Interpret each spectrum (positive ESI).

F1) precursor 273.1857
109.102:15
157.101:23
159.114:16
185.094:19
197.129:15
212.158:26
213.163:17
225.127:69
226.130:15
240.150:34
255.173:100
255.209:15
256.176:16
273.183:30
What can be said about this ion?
Likely Galaxolidone, CC1COC(=O)c2cc3c(cc21)C(C)(C)C(C)C3(C)C or a close isomer (C18H24O2, [M+H]+). Confidence 0.76. tR 424 s.
Candidates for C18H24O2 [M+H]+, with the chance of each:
- 47% Galaxolidone, CC1COC(=O)c2cc3c(cc21)C(C)(C)C(C)C3(C)C
- 53% not listed
Fragment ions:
- 273.183 precursor
- 255.173 C18H23O+
- 240.150 C17H20O+•
- 225.127 C16H17O+
- 213.163 C16H21+
- 157.101 C12H13+

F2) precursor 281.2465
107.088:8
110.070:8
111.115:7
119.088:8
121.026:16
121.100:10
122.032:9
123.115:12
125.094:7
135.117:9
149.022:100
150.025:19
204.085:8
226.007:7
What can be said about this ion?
Tentative composition C18H33O2+. Much of the strong signal is not assigned to this ion. tR 475 s.

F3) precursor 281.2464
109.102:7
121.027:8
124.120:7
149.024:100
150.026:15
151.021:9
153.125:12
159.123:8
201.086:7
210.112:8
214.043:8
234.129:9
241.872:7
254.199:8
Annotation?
Tentative composition C18H33O2+. A better scan would help confirm this. Much of the strong signal is not assigned to this ion. tR 479 s.

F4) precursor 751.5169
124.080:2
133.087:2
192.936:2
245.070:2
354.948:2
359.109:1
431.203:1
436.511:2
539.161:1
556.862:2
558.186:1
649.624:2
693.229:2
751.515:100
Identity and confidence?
Tentative composition C37H76NaO13+. This ion alone may not settle the call. tR 483 s.

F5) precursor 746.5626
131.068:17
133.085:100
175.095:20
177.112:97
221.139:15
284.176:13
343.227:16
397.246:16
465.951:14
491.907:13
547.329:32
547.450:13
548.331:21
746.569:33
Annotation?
Ion C37H80NO13+, likely [M+NH4]+ of C37H76O13; structure open. Confidence 0.76. tR 483 s.
Candidates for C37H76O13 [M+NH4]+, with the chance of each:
- 23% CCCCCCCCCCCCCOCCOCCOCCOCCOCCOCCOCCOCCOCCOCCOCCOCCO
- 8% CC(C)CCCCCCCCCCOCCOCCOCCOCCOCCOCCOCCOCCOCCOCCOCCOCCO
- 69% not listed
Fragment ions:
- 746.569 precursor
- 547.329 C24H51O13+
- 397.246 C21H35NO6+•
- 343.227 C22H31O3+
- 284.176 C19H24O2+•
- 221.139 C13H19NO2+•
- 177.112 C8H17O4+
- 175.095 C8H15O4+
- 133.085 C6H13O3+

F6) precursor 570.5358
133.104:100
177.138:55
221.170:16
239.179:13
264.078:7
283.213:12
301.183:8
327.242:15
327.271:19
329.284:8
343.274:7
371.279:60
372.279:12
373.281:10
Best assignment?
Unknown. tR 492 s.

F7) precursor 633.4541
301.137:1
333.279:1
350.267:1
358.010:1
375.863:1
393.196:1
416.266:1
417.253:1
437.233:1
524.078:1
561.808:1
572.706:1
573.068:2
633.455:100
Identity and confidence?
Tentative composition C32H66NaO10+. This ion alone may not settle the call. tR 535 s.

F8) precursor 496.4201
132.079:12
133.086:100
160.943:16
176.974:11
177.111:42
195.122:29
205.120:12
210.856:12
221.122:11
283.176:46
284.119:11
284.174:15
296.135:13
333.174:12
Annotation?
Tentative composition C26H58NO7+. Confidence 0.61. tR 544 s.
Candidates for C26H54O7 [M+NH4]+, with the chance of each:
- 39% 3,6,9,12,15,18-Hexaoxadotriacontan-1-ol, CCCCCCCCCCCCCCOCCOCCOCCOCCOCCOCCO
- 61% not listed
Fragment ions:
- 283.176 C12H27O7+
- 195.122 C8H19O5+

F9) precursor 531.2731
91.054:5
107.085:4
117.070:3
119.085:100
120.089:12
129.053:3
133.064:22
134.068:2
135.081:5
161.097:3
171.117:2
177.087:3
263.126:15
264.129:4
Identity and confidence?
By mass alone: 135.081 C9H11O+, 119.085 C9H11+. tR 595 s.

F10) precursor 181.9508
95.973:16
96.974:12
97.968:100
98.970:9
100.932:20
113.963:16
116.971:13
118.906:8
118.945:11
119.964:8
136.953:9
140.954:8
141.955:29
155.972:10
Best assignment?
Reads as inorganic or metal-containing ion. Confidence 0.80. tR 991 s.

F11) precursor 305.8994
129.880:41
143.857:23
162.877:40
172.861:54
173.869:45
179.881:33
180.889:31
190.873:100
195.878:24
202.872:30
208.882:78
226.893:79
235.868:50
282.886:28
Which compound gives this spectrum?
Reads as inorganic or metal-containing ion. A better scan would help confirm this. Confidence 0.76. tR 999 s.

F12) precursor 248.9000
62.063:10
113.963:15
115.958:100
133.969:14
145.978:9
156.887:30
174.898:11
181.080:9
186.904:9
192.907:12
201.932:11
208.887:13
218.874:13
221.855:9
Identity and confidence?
Reads as inorganic or metal-containing ion. A better scan would help confirm this. Confidence 0.78. tR 1001 s.

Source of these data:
Species: Homo sapiens
MS platform: maXis
Preparation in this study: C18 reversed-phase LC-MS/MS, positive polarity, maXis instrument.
Clinical group: inflammatory bowel disease
Material: stool
Method: C18 LC-MS/MS, positive mode, maXis
Dataset: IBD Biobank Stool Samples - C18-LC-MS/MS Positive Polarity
